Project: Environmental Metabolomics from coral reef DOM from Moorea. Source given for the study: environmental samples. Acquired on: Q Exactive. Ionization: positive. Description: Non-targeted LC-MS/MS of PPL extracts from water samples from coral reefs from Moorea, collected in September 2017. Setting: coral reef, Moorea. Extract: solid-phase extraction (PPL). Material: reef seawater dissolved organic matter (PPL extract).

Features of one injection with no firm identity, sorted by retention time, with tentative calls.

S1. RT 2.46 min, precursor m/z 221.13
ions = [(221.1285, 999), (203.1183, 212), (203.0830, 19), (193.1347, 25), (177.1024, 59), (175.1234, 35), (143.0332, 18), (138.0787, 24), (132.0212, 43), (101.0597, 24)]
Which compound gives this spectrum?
Fragments with one fitting formula: 101.0597 C5H9O2+. No confident formula. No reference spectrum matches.

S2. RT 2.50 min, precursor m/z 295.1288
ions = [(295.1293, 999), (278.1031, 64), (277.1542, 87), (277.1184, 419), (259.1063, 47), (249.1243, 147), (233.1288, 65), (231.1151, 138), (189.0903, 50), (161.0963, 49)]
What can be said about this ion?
No confident formula. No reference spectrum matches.

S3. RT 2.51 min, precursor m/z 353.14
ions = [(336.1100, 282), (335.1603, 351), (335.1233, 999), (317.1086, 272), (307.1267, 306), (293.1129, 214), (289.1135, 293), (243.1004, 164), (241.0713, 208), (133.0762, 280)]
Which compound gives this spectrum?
Reads as metal adduct ion.
